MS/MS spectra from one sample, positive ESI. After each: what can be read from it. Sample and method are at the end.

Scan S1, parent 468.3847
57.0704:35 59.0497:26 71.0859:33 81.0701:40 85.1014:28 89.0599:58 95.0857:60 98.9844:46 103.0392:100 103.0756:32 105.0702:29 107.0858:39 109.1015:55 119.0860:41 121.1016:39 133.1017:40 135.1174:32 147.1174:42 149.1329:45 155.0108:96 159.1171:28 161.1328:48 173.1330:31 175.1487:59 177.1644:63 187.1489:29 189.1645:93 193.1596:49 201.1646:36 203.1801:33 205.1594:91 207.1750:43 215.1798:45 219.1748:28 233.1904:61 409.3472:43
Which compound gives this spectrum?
Ion formula probably C31H50NO2+. This ion alone may not settle the call. (p = 0.76). Elutes at 5.3 min.
Peaks:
57.0704 C4H9+
59.0497 C3H7O+
71.0859 C5H11+
81.0701 C6H9+
85.1014 C6H13+
95.0857 C7H11+
103.0756 C5H11O2+
105.0702 C8H9+
107.0858 C8H11+
109.1015 C8H13+
119.0860 C9H11+
121.1016 C9H13+
133.1017 C10H13+
135.1174 C10H15+
147.1174 C11H15+
149.1329 C11H17+
159.1171 C12H15+
161.1328 C12H17+
173.1330 C13H17+
175.1487 C13H19+
177.1644 C13H21+
187.1489 C14H19+
189.1645 C14H21+
193.1596 C13H21O+
201.1646 C15H21+
203.1801 C15H23+
205.1594 C14H21O+
207.1750 C14H23O+
215.1798 C16H23+
219.1748 C15H23O+
233.1904 C16H25O+
409.3472 C29H45O+ loss of C2H5NO

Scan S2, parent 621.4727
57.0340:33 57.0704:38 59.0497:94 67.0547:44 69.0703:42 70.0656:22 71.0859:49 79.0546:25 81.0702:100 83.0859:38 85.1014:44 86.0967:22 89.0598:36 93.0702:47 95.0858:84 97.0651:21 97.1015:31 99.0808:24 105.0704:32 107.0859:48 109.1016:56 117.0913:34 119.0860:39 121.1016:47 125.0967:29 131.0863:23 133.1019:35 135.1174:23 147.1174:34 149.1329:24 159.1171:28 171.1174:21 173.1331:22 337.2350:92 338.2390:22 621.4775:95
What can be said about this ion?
Small ions: 173.1331 C13H17+, 171.1174 C13H15+, 159.1171 C12H15+, 149.1329 C11H17+, 147.1174 C11H15+, 135.1174 C10H15+, 133.1019 C10H13+, 131.0863 C10H11+, 125.0967 C8H13O+, 121.1016 C9H13+, 119.0860 C9H11+, 117.0913 C6H13O2+, 109.1016 C8H13+, 107.0859 C8H11+, 105.0704 C8H9+, 99.0808 C6H11O+, 97.1015 C7H13+, 97.0651 C6H9O+, 95.0858 C7H11+, 93.0702 C7H9+, 89.0598 C4H9O2+, 86.0967 C5H12N+, 85.1014 C6H13+, 83.0859 C6H11+, 81.0702 C6H9+, 79.0546 C6H7+, 71.0859 C5H11+, 70.0656 C4H8N+, 69.0703 C5H9+, 67.0547 C5H7+, 59.0497 C3H7O+, 57.0704 C4H9+, 57.0340 C3H5O+. No formula scored well. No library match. Elutes at 5.7 min.

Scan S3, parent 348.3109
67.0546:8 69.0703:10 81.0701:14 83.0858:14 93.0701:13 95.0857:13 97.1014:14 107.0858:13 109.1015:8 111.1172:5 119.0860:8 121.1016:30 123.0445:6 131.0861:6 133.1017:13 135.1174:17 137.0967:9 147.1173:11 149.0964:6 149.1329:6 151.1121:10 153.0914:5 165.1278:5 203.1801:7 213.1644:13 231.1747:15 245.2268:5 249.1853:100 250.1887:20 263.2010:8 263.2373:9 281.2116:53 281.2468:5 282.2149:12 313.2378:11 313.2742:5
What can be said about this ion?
Ion formula probably C19H42NO4+. Much of the strong signal is not assigned to this ion. Elutes at 5.1 min.

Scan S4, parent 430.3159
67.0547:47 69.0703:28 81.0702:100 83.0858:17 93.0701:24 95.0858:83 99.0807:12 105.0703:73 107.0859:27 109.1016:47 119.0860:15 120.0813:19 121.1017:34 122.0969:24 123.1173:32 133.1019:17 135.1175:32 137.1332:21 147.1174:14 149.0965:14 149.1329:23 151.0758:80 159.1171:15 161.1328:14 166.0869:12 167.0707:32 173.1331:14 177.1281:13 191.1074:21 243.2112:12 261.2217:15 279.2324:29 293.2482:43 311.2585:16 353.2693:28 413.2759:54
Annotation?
Ion formula probably C23H44NO6+. (p = 0.53). Elutes at 5.6 min.
Peaks:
67.0547 C5H7+
69.0703 C5H9+
81.0702 C6H9+
83.0858 C6H11+
93.0701 C7H9+
95.0858 C7H11+
99.0807 C6H11O+
105.0703 C8H9+
107.0859 C8H11+
109.1016 C8H13+
119.0860 C9H11+
121.1017 C9H13+
123.1173 C9H15+
133.1019 C10H13+
135.1175 C10H15+
137.1332 C10H17+
147.1174 C11H15+
149.0965 C10H13O+
149.1329 C11H17+
151.0758 C9H11O2+
159.1171 C12H15+
161.1328 C12H17+
166.0869 C9H12NO2+
167.0707 C9H11O3+
173.1331 C13H17+
177.1281 C12H17O+
191.1074 C12H15O2+
279.2324 C18H31O2+
293.2482 C19H33O2+
311.2585 C19H35O3+
353.2693 C21H37O4+ loss of C2H7NO2

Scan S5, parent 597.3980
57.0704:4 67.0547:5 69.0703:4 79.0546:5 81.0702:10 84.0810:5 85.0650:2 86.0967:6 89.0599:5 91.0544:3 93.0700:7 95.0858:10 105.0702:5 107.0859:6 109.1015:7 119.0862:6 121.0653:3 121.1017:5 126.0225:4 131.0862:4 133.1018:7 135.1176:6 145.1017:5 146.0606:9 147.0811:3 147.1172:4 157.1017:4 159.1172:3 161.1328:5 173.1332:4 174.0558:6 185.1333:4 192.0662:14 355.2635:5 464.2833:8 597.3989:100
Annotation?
Small ions: 173.1332 C13H17+, 161.1328 C12H17+, 159.1172 C12H15+, 157.1017 C12H13+, 147.1172 C11H15+, 145.1017 C11H13+, 135.1176 C10H15+, 133.1018 C10H13+, 131.0862 C10H11+, 121.1017 C9H13+, 121.0653 C8H9O+, 119.0862 C9H11+, 109.1015 C8H13+, 107.0859 C8H11+, 105.0702 C8H9+, 95.0858 C7H11+, 93.0700 C7H9+, 91.0544 C7H7+, 89.0599 C4H9O2+, 86.0967 C5H12N+, 85.0650 C5H9O+, 84.0810 C5H10N+, 81.0702 C6H9+, 79.0546 C6H7+, 69.0703 C5H9+, 67.0547 C5H7+, 57.0704 C4H9+. No formula scored well. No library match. Elutes at 5.1 min.

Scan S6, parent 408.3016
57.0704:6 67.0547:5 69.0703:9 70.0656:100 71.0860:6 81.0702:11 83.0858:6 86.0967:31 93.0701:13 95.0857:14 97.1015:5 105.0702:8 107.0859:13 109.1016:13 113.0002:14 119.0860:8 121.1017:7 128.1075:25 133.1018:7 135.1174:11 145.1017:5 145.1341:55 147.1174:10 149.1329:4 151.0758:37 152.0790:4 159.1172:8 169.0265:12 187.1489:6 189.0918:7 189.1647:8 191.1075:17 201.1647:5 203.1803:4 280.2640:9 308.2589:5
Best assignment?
Small ions: 159.1172 C12H15+, 151.0758 C9H11O2+, 147.1174 C11H15+, 145.1341 C7H17N2O+, 145.1017 C11H13+, 135.1174 C10H15+, 133.1018 C10H13+, 128.1075 C7H14NO+, 121.1017 C9H13+, 119.0860 C9H11+, 109.1016 C8H13+, 107.0859 C8H11+, 105.0702 C8H9+, 95.0857 C7H11+, 93.0701 C7H9+, 86.0967 C5H12N+, 83.0858 C6H11+, 81.0702 C6H9+, 71.0860 C5H11+, 70.0656 C4H8N+, 69.0703 C5H9+, 67.0547 C5H7+, 57.0704 C4H9+. No formula scored well. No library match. Elutes at 5.6 min.

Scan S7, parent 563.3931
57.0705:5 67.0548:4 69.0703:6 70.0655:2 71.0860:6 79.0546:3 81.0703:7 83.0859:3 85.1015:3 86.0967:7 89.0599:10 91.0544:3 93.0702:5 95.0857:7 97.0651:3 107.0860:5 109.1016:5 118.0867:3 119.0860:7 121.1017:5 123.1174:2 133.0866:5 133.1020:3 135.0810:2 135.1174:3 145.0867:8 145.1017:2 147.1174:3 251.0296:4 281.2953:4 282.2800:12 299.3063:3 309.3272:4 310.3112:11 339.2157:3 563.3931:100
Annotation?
Small ions: 147.1174 C11H15+, 145.1017 C11H13+, 145.0867 C7H13O3+, 135.1174 C10H15+, 135.0810 C9H11O+, 133.1020 C10H13+, 133.0866 C6H13O3+, 123.1174 C9H15+, 121.1017 C9H13+, 119.0860 C9H11+, 118.0867 C5H12NO2+, 109.1016 C8H13+, 107.0860 C8H11+, 97.0651 C6H9O+, 95.0857 C7H11+, 93.0702 C7H9+, 91.0544 C7H7+, 89.0599 C4H9O2+, 86.0967 C5H12N+, 85.1015 C6H13+, 83.0859 C6H11+, 81.0703 C6H9+, 79.0546 C6H7+, 71.0860 C5H11+, 70.0655 C4H8N+, 69.0703 C5H9+, 67.0548 C5H7+, 57.0705 C4H9+. No formula scored well. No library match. Elutes at 5.6 min.

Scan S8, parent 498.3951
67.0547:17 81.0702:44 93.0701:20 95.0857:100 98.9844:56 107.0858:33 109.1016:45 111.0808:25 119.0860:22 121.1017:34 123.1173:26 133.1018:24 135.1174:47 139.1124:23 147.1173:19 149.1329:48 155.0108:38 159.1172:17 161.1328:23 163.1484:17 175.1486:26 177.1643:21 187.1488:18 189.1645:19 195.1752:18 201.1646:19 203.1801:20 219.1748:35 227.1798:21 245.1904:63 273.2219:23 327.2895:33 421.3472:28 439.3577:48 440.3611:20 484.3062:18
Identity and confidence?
Ion formula probably C32H52NO3+. This ion alone may not settle the call. (p = 0.90). Elutes at 5.5 min.
Peaks:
67.0547 C5H7+
81.0702 C6H9+
93.0701 C7H9+
95.0857 C7H11+
107.0858 C8H11+
109.1016 C8H13+
111.0808 C7H11O+
119.0860 C9H11+
121.1017 C9H13+
123.1173 C9H15+
133.1018 C10H13+
135.1174 C10H15+
139.1124 C9H15O+
147.1173 C11H15+
149.1329 C11H17+
159.1172 C12H15+
161.1328 C12H17+
163.1484 C12H19+
175.1486 C13H19+
177.1643 C13H21+
187.1488 C14H19+
189.1645 C14H21+
195.1752 C13H23O+
201.1646 C15H21+
203.1801 C15H23+
219.1748 C15H23O+
227.1798 C17H23+
245.1904 C17H25O+
273.2219 C19H29O+
327.2895 C20H39O3+
421.3472 C30H45O+ loss of C2H7NO2
439.3577 C30H47O2+ loss of C2H5NO

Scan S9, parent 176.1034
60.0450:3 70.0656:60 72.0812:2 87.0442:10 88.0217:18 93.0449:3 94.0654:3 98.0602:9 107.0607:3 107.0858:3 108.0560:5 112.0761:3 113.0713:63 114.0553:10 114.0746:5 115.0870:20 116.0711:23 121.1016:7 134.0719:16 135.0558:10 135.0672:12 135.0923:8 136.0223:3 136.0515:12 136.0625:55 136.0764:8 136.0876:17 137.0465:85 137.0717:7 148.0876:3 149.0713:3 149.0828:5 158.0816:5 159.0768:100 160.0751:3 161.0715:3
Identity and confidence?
Tentatively Citrulline, NC(=O)NCCCC(N)C(=O)O (C6H13N3O3, [M+H]+). Class: Carboxylic acids and derivatives. (p = 0.58). Elutes at 5.8 min.
Chance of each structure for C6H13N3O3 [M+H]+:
Citrulline, NC(=O)NCCCC(N)C(=O)O, p=0.58
not listed, p=0.42
Peaks:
70.0656 C4H8N+
87.0442 C4H7O2+ loss of C2H7N3O
98.0602 C5H8NO+ loss of CH6N2O2
108.0560 C5H6N3+ loss of CH8O3
113.0713 C5H9N2O+ loss of CH5NO2
114.0553 C5H8NO2+ loss of CH6N2O
115.0870 C5H11N2O+ loss of CH3NO2
116.0711 C5H10NO2+ loss of CH4N2O
159.0768 C6H11N2O3+ loss of NH3

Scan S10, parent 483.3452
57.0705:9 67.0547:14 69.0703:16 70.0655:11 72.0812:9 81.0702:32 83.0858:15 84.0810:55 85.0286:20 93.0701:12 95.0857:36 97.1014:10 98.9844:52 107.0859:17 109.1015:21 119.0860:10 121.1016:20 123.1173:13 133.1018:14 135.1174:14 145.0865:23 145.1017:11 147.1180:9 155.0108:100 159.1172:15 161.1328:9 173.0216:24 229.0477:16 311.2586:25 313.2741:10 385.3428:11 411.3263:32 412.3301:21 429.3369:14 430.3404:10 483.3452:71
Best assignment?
Small ions: 161.1328 C12H17+, 159.1172 C12H15+, 145.1017 C11H13+, 145.0865 C7H13O3+, 135.1174 C10H15+, 133.1018 C10H13+, 123.1173 C9H15+, 121.1016 C9H13+, 119.0860 C9H11+, 109.1015 C8H13+, 107.0859 C8H11+, 97.1014 C7H13+, 95.0857 C7H11+, 93.0701 C7H9+, 85.0286 C4H5O2+, 84.0810 C5H10N+, 83.0858 C6H11+, 81.0702 C6H9+, 72.0812 C4H10N+, 70.0655 C4H8N+, 69.0703 C5H9+, 67.0547 C5H7+, 57.0705 C4H9+. No formula scored well. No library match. Elutes at 5.1 min.

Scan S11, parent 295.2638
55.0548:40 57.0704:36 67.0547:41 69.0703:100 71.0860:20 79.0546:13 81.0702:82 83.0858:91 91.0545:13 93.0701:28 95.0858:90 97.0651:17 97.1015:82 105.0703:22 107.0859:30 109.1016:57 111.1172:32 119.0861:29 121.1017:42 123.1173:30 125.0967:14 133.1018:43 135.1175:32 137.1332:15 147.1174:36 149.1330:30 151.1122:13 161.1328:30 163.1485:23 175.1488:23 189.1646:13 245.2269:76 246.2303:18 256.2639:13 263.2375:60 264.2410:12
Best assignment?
Tentatively the lipid FA 18:1;O methyl ester (C19H36O3, [M+H-H2O]+). (p = 0.66). Elutes at 5.6 min.
Peaks:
55.0548 C4H7+
57.0704 C4H9+
67.0547 C5H7+
69.0703 C5H9+
71.0860 C5H11+
79.0546 C6H7+
81.0702 C6H9+
83.0858 C6H11+
91.0545 C7H7+
93.0701 C7H9+
95.0858 C7H11+
97.0651 C6H9O+
97.1015 C7H13+
105.0703 C8H9+
107.0859 C8H11+
109.1016 C8H13+
111.1172 C8H15+
119.0861 C9H11+
121.1017 C9H13+
123.1173 C9H15+
125.0967 C8H13O+
133.1018 C10H13+
135.1175 C10H15+
137.1332 C10H17+
147.1174 C11H15+
149.1330 C11H17+
151.1122 C10H15O+
161.1328 C12H17+
163.1485 C12H19+
245.2269 C18H29+ loss of CH6O2
263.2375 C18H31O+ loss of CH4O

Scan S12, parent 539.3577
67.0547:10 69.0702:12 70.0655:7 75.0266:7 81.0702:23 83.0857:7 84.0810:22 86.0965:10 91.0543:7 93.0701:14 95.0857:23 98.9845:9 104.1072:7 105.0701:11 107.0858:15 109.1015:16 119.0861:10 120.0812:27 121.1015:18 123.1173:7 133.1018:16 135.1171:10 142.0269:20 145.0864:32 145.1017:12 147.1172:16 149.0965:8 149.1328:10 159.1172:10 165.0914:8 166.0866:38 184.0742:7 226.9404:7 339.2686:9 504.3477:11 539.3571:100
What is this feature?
Small ions: 159.1172 C12H15+, 149.1328 C11H17+, 149.0965 C10H13O+, 147.1172 C11H15+, 145.1017 C11H13+, 145.0864 C7H13O3+, 135.1171 C10H15+, 133.1018 C10H13+, 123.1173 C9H15+, 121.1015 C9H13+, 120.0812 C8H10N+, 119.0861 C9H11+, 109.1015 C8H13+, 107.0858 C8H11+, 105.0701 C8H9+, 104.1072 C5H14NO+, 95.0857 C7H11+, 93.0701 C7H9+, 91.0543 C7H7+, 86.0965 C5H12N+, 84.0810 C5H10N+, 83.0857 C6H11+, 81.0702 C6H9+, 70.0655 C4H8N+, 69.0702 C5H9+, 67.0547 C5H7+. No formula scored well. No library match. Elutes at 5.0 min.

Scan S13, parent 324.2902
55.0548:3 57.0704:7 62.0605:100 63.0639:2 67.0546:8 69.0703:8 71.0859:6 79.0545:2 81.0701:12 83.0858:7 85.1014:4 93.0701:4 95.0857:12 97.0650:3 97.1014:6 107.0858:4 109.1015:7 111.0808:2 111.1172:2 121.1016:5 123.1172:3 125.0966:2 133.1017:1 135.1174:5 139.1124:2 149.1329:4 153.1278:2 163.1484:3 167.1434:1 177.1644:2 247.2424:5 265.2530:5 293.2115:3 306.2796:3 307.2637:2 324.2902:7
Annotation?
Tentatively the lipid NAE 18:2 (C20H37NO2, [M+H]+). (p = 0.68). Elutes at 5.4 min.
Peaks:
57.0704 C4H9+
62.0605 C2H8NO+
67.0546 C5H7+
69.0703 C5H9+
71.0859 C5H11+
81.0701 C6H9+
83.0858 C6H11+
85.1014 C6H13+
95.0857 C7H11+
97.1014 C7H13+
109.1015 C8H13+
121.1016 C9H13+
135.1174 C10H15+
149.1329 C11H17+
247.2424 C18H31+ loss of C2H7NO2
265.2530 C18H33O+ loss of C2H5NO
324.2902 C20H38NO2+ precursor

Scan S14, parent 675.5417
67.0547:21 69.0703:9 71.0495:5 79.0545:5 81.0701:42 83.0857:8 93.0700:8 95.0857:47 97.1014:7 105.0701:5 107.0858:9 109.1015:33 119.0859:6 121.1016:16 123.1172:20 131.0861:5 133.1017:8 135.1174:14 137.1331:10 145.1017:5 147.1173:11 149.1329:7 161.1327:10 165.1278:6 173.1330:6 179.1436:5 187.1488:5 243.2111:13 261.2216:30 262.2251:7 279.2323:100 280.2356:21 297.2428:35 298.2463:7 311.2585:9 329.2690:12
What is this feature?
Ranked ion formulas (unconfirmed): C38H75O9+ 0.87. If right, neutral C38H74O9, [M+H]+. Assuming C38H75O9+: peaks explained: 329.2690 C19H37O4+, 311.2585 C19H35O3+, 297.2428 C18H33O3+, 279.2323 C18H31O2+, 261.2216 C18H29O+, 243.2111 C18H27+, 187.1488 C14H19+, 179.1436 C12H19O+, 173.1330 C13H17+, 165.1278 C11H17O+, 161.1327 C12H17+, 149.1329 C11H17+, 147.1173 C11H15+, 145.1017 C11H13+, 137.1331 C10H17+, 135.1174 C10H15+, 133.1017 C10H13+, 131.0861 C10H11+, 123.1172 C9H15+, 121.1016 C9H13+, 119.0859 C9H11+, 109.1015 C8H13+, 107.0858 C8H11+, 105.0701 C8H9+, 97.1014 C7H13+, 95.0857 C7H11+, 93.0700 C7H9+, 83.0857 C6H11+, 81.0701 C6H9+, 79.0545 C6H7+, 71.0495 C4H7O+, 69.0703 C5H9+, 67.0547 C5H7+. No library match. Elutes at 5.4 min.

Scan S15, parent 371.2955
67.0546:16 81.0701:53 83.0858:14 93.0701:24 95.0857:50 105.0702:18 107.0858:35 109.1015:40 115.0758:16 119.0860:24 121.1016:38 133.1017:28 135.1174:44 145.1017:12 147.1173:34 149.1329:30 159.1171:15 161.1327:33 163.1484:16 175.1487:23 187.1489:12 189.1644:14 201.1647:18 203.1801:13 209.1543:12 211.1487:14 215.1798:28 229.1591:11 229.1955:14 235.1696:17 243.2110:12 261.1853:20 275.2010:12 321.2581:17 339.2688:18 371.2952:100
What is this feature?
[M+H-2H2O]+ of C25H42O4; probably Methyl Deoxycholate, COC(=O)CCC(C)C1CCC2C3CCC4CC(O)CCC4(C)C3CC(O)C12C or a near isomer. Class: Steroids and steroid derivatives. (p = 0.84). Elutes at 5.4 min.
Chance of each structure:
Methyl Deoxycholate, COC(=O)CCC(C)C1CCC2C3CCC4CC(O)CCC4(C)C3CC(O)C12C as [M+H-2H2O]+, p=0.48
COC(=O)CCC(C)C1CCC2C3C(O)CC4CC(O)CCC4(C)C3CCC12C as [M+H-2H2O]+, p=0.06
COC(=O)CCC(C)C1CCC2C3CCC4C=CCCC4(C)C3CC(O)C12C as [M+H-H2O]+, p=0.05
COC(=O)CCC(C)C1CCC2C3CCC4CC(O)CCC4(C)C3C(O)CC12C as [M+H-2H2O]+, p=0.05
CC(CCC(=O)O)C1(C)CCC2C3C(O)CC4CC(O)CCC4(C)C3CCC21C as [M+H-2H2O]+, p=0.03
not listed, p=0.33
Peaks:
67.0546 C5H7+
81.0701 C6H9+
83.0858 C6H11+
93.0701 C7H9+
95.0857 C7H11+
105.0702 C8H9+
107.0858 C8H11+
109.1015 C8H13+
115.0758 C6H11O2+
119.0860 C9H11+
121.1016 C9H13+
133.1017 C10H13+
135.1174 C10H15+
145.1017 C11H13+
147.1173 C11H15+
149.1329 C11H17+
159.1171 C12H15+
161.1327 C12H17+
163.1484 C12H19+
175.1487 C13H19+
187.1489 C14H19+
189.1644 C14H21+
201.1647 C15H21+
203.1801 C15H23+
209.1543 C13H21O2+
211.1487 C16H19+
215.1798 C16H23+
229.1591 C16H21O+
229.1955 C17H25+
235.1696 C15H23O2+
243.2110 C18H27+
261.1853 C17H25O2+
275.2010 C18H27O2+ loss of C7H12
321.2581 C24H33+ loss of CH6O2
339.2688 C24H35O+ loss of CH4O
371.2952 C25H39O2+ precursor

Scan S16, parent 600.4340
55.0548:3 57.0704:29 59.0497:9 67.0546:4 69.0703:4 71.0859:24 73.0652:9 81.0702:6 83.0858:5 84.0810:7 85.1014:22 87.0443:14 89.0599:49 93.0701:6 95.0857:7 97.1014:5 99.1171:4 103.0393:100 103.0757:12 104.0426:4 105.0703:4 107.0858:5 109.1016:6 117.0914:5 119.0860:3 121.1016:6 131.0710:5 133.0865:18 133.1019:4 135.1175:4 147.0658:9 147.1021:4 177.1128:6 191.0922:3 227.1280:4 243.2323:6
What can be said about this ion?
Small ions: 147.0658 C6H11O4+, 133.0865 C6H13O3+, 131.0710 C6H11O3+, 121.1016 C9H13+, 117.0914 C6H13O2+, 109.1016 C8H13+, 107.0858 C8H11+, 103.0757 C5H11O2+, 103.0393 C4H7O3+, 95.0857 C7H11+, 93.0701 C7H9+, 89.0599 C4H9O2+, 87.0443 C4H7O2+, 85.1014 C6H13+, 84.0810 C5H10N+, 81.0702 C6H9+, 73.0652 C4H9O+, 71.0859 C5H11+, 59.0497 C3H7O+, 57.0704 C4H9+. No formula scored well. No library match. Elutes at 5.3 min.

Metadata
Sample origin: Mus musculus
Acquired on: Q-Exactive
Material: feces
Genotype: Apoe knockout
Study: ApoEKO IHC mousegut
Repository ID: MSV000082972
